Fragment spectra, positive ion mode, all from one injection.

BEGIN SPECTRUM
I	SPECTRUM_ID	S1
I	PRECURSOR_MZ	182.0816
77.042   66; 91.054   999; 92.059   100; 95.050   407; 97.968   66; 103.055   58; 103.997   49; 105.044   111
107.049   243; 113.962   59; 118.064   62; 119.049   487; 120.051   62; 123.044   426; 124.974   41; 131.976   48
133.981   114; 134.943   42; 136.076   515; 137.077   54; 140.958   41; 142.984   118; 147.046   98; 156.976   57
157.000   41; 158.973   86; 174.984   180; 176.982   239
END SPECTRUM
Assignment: Precursor loses CH2O2 to 136.076, C2H5NO2 to 107.049. Peaks explained: 136.076 C8H10NO+, 123.044 C7H7O2+, 119.049 C8H7O+, 107.049 C7H7O+, 95.050 C6H7O+, 91.054 C7H7+. Likely Tyrosine, NC(Cc1ccc(O)cc1)C(=O)O (C9H11NO3, [M+H]+). Class: Carboxylic acids and derivatives. Retention time: 0.4 min.
Candidates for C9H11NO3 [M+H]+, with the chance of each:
- Tyrosine, NC(Cc1ccc(O)cc1)C(=O)O 0.87
- none of these 0.13

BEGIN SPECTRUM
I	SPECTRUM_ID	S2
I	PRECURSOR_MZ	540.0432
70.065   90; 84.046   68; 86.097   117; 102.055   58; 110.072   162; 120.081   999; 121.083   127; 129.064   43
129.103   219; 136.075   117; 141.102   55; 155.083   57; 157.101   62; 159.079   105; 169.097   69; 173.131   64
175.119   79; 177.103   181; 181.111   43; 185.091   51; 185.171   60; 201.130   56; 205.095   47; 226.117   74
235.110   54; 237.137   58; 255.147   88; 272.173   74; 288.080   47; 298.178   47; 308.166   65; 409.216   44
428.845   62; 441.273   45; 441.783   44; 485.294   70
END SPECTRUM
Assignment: Low-mass fragments fit 120.081 C8H10N+, 110.072 C5H8N3+, 86.097 C5H12N+. Retention time: 3.5 min.

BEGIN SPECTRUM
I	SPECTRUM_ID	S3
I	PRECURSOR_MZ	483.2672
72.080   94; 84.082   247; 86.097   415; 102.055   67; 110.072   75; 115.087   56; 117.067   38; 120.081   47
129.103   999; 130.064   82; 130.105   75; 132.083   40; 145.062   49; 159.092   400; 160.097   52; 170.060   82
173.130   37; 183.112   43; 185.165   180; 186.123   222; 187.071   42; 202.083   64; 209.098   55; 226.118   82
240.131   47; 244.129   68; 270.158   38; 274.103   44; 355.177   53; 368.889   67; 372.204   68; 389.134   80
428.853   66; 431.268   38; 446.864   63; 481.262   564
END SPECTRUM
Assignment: Low-mass fragments fit 159.092 C10H11N2+, 129.103 C6H13N2O+, 86.097 C5H12N+. Retention time: 3.1 min.

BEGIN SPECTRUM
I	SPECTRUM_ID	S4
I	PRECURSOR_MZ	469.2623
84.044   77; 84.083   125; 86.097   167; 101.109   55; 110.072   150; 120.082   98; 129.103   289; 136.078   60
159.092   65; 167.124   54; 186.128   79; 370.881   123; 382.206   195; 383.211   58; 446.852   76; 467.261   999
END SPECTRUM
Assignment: Low-mass fragments fit 129.103 C6H13N2O+, 120.082 C8H10N+, 86.097 C5H12N+. Retention time: 3.1 min.

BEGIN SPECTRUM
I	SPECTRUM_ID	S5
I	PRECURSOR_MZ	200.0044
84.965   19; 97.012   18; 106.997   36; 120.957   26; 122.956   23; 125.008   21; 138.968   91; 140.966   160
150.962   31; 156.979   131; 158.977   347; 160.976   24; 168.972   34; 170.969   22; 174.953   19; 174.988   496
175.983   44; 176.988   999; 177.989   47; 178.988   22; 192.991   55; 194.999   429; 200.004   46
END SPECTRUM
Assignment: Likely inorganic or metal-containing ion. Retention time: 3.2 min.

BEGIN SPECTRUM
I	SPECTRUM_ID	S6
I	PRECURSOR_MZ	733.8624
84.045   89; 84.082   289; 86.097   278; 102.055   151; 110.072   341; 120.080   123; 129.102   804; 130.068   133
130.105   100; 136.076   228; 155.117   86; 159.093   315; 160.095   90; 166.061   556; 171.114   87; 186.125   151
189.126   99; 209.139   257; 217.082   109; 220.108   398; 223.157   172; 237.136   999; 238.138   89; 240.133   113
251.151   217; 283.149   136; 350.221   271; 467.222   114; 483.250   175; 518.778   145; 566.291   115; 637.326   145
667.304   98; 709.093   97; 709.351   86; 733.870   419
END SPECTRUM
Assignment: Low-mass fragments fit 120.080 C8H10N+, 102.055 C4H8NO2+, 86.097 C5H12N+. Retention time: 3.7 min.

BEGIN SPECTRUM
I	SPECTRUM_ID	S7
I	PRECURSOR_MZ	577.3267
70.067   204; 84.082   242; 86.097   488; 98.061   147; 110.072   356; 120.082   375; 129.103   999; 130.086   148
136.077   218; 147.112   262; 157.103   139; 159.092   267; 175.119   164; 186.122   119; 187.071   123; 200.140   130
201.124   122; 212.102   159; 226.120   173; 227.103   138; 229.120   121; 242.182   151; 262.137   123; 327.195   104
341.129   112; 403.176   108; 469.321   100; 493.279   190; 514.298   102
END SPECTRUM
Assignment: Low-mass fragments fit 129.103 C6H13N2O+, 120.082 C8H10N+, 86.097 C5H12N+. Retention time: 3.4 min.

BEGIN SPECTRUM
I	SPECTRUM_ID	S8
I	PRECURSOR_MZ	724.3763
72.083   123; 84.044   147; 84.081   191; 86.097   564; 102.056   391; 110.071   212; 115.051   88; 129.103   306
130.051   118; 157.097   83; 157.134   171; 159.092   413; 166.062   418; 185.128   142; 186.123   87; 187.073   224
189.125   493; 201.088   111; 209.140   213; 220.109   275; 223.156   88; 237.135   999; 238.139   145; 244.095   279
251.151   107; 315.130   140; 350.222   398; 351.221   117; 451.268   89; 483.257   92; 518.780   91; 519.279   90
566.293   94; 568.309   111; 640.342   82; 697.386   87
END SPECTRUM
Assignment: Low-mass fragments fit 159.092 C10H11N2+, 102.056 C4H8NO2+, 86.097 C5H12N+. Retention time: 3.8 min.

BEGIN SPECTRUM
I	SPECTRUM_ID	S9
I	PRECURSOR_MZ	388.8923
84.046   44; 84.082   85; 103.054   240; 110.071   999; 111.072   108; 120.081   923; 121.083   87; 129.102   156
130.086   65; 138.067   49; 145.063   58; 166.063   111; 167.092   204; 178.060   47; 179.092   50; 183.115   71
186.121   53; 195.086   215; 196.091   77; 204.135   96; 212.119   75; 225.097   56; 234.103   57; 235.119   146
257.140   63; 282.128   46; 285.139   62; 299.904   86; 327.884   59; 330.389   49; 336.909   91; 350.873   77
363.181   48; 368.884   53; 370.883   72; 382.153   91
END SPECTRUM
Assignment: Low-mass fragments fit 120.081 C8H10N+, 110.071 C5H8N3+, 103.054 C8H7+. Retention time: 2.8 min.

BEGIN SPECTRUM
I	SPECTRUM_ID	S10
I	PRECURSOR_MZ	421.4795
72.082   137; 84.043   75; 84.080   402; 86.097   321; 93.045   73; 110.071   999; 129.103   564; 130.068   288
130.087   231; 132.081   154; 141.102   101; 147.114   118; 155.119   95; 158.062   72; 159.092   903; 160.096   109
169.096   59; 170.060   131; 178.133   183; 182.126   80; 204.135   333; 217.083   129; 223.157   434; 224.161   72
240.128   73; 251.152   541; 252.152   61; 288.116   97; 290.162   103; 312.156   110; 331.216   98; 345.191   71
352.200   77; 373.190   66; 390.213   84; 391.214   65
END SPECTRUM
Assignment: Low-mass fragments fit 159.092 C10H11N2+, 129.103 C6H13N2O+, 110.071 C5H8N3+. Retention time: 3.3 min.

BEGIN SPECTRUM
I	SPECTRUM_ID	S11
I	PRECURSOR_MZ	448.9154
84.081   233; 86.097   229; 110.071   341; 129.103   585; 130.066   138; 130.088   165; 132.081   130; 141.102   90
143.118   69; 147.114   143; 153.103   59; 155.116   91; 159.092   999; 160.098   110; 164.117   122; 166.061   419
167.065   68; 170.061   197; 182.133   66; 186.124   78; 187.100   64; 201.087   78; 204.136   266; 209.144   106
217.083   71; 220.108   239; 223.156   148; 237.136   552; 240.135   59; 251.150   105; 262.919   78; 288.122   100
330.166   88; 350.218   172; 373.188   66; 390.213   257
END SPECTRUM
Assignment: Low-mass fragments fit 159.092 C10H11N2+, 110.071 C5H8N3+, 84.081 C5H10N+. Retention time: 3.4 min.

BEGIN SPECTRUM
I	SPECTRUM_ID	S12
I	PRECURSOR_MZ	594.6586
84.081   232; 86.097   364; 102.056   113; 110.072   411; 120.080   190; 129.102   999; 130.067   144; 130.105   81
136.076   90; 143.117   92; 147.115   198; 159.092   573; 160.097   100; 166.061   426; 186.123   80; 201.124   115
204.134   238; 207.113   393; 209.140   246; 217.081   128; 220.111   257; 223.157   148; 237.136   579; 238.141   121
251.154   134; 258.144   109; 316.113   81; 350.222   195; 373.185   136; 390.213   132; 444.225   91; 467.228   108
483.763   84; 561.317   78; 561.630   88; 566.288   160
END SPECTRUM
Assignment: Low-mass fragments fit 159.092 C10H11N2+, 86.097 C5H12N+, 84.081 C5H10N+. Retention time: 3.4 min.

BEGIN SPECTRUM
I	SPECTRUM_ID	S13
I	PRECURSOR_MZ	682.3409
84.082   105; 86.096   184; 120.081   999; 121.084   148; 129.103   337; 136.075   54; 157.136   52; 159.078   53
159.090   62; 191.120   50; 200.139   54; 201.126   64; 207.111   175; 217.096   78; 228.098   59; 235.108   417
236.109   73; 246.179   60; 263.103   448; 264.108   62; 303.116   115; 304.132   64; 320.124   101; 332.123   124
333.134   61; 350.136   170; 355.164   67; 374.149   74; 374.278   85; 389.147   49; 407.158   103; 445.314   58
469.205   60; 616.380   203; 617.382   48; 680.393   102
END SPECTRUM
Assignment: Low-mass fragments fit 129.103 C6H13N2O+, 120.081 C8H10N+, 86.096 C5H12N+. Retention time: 3.7 min.

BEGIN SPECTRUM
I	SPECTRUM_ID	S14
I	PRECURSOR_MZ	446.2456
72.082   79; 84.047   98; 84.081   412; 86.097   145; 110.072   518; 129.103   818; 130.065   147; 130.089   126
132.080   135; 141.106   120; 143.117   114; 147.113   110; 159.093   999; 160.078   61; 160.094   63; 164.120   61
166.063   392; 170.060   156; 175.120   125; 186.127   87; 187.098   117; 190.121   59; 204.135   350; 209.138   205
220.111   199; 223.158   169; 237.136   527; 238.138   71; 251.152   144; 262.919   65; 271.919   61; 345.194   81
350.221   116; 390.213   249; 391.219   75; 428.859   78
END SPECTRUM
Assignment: Low-mass fragments fit 159.093 C10H11N2+, 129.103 C6H13N2O+, 84.081 C5H10N+. Retention time: 3.4 min.

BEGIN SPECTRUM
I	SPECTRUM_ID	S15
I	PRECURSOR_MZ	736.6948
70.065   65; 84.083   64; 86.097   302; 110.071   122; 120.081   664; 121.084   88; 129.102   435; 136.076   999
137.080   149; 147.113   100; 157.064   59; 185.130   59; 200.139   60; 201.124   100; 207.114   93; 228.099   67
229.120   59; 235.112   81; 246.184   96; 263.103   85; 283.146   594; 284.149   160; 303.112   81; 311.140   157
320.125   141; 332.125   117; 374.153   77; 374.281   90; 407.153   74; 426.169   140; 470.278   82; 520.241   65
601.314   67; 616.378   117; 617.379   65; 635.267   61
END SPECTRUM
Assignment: Low-mass fragments fit 120.081 C8H10N+, 110.071 C5H8N3+, 86.097 C5H12N+. Formula candidates: C45H90N3O4+ (score 0.43, explains 76%). Retention time: 3.8 min.

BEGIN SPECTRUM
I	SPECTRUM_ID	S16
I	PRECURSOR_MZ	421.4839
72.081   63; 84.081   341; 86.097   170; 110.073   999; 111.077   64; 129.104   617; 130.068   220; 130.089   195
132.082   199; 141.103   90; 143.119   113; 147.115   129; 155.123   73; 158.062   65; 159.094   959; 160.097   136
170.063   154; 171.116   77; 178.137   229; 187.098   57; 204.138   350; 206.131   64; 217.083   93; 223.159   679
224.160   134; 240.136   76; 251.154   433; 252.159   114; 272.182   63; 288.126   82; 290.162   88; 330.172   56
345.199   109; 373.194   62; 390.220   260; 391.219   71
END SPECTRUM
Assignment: Low-mass fragments fit 132.082 C9H10N+, 86.097 C5H12N+, 84.081 C5H10N+. Retention time: 3.3 min.

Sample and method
Organism: Mus musculus
Instrument: impact
Study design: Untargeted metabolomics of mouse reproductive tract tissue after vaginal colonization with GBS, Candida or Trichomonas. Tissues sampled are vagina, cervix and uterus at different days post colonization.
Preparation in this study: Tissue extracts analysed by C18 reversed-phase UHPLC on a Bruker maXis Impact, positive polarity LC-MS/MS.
Method: C18 RP-UHPLC positive maXis Impact
Treatment: GBS colonization
Material: vagina
